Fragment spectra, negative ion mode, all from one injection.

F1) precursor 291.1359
(249.1247 100) (C13H17N2O3- (C2H2O lost))
(120.0454 36) (C7H6NO-)
(205.1347 16) (C12H17N2O- (C3H2O3 lost))
(58.0297 15) (C2H4NO-)
(187.0877 9) (C11H11N2O-)
(231.0108 5)
(128.0716 4)
(203.1190 3)
(188.1081 3)
(97.0770 2)
(79.9571 2)
-> [M-H]- of C15H20N2O4; best candidate, uncertain: 2-acetamido-6-benzamidohexanoic acid, CC(=O)NC(CCCCNC(=O)c1ccccc1)C(=O)O. Energy setting: 40.
Candidates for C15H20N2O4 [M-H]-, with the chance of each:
  0.53 2-acetamido-6-benzamidohexanoic acid, CC(=O)NC(CCCCNC(=O)c1ccccc1)C(=O)O
  0.47 other

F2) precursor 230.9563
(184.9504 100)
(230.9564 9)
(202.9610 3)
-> Reads as inorganic or metal-containing ion. Energy setting: 15.

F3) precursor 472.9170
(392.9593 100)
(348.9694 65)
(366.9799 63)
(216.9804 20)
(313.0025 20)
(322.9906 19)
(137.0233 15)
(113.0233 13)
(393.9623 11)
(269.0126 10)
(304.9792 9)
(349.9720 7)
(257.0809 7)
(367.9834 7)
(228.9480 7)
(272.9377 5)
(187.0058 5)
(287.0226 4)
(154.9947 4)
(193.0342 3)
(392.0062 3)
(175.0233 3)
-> Reads as inorganic or metal-containing ion. Energy setting: 30.

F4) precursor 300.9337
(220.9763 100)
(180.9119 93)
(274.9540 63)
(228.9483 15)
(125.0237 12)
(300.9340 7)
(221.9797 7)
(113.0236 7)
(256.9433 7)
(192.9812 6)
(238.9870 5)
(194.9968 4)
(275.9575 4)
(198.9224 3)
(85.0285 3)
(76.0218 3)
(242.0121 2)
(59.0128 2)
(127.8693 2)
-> Reads as inorganic or metal-containing ion. Energy setting: 25.

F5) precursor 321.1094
(109.0161 100) (C5H3NO2-•)
(58.0290 52) (C2H4NO-)
(147.0444 31) (C9H7O2-)
(146.9604 23)
(124.0067 18)
(79.9565 17)
(155.0454 16) (C6H7N2O3-)
(145.0610 15) (C5H9N2O3-)
(93.0337 14) (C6H5O-)
(164.0706 14) (C9H10NO2-)
(200.0707 11) (C12H10NO2-)
(96.0080 11) (C4H2NO2-)
(84.0444 9) (C4H6NO-)
(96.9589 9)
(72.0080 9) (C2H2NO2-)
(118.9651 9)
(127.0501 9) (C5H7N2O2-)
(91.0541 8) (C7H7-)
(168.0528 8)
(70.0288 8) (C3H4NO-)
(112.0392 8) (C5H6NO2-)
(59.0127 8) (C2H3O2-)
-> Tentative composition C15H17N2O6-. Energy setting: 50.

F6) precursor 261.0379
(162.0229 100) (C5H8NO3S- from *SCC(NC(C)=O)C(=O)O)
(84.0453 70) (C4H6NO-)
(102.9334 18)
(214.9267 16)
(181.0868 13)
(181.0506 12)
(130.9395 12)
(59.0136 10) (C2H3O2- acetate or sugar cross-ring ion)
(173.0818 10)
(203.1290 9)
(147.9212 7)
(111.0813 6) (C7H11O-)
(103.9311 5)
(73.0293 5) (C3H5O2-)
(79.9571 5)
(175.0974 4)
(201.1135 4)
(83.0499 4) (C5H7O-)
(146.9232 4)
(96.9597 3)
(181.0328 3)
(243.1243 3)
-> Likely N-Acetyl-S-(N-allylthiocarbamoyl)-cysteine, C=CCNC(=S)SCC(NC(C)=O)C(=O)O (C9H14N2O3S2, [M-H]-). Energy setting: 30.
Candidates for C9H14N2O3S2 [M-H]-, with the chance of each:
  0.71 N-Acetyl-S-(N-allylthiocarbamoyl)-cysteine, C=CCNC(=S)SCC(NC(C)=O)C(=O)O
  0.29 other

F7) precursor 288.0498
(168.0278 100)
(198.0536 52) (C10H7F3N- (C2H2O4 lost))
(200.0693 47) (C10H9F3N- (C2O4 lost))
(226.0487 41) (C11H7F3NO- (CH2O3 lost))
(137.0243 36)
(244.0593 31) (C11H9F3NO2- (CO2 lost))
(180.0431 28) (C9H8O4-•)
(218.0799 25)
(159.0063 19) (C7H2F3O-)
(182.0587 18)
(118.0297 15)
(288.0491 14) (C12H9F3NO4- (precursor))
(150.0172 11)
(136.0403 9)
(93.0344 9) (C6H5O-)
(128.0351 8) (C5H6NO3-)
(270.0385 8) (C12H7F3NO3- (H2O lost))
(209.0819 7)
(216.0643 7) (C10H9F3NO- (C2O3 lost))
(208.0695 5)
(121.0291 4) (C7H5O2-)
(146.9610 3)
-> Tentative composition C12H9F3NO4-. Energy setting: 30.

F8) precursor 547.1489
(547.1468 100) (C23H31O13S- (precursor))
(501.1424 72) (C22H29O11S- (CH2O2 lost))
(96.9599 28) (HO4S-)
-> Tentative composition C23H31O13S-. Energy setting: 10.

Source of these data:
Organism listed for the study: Homo sapiens
Data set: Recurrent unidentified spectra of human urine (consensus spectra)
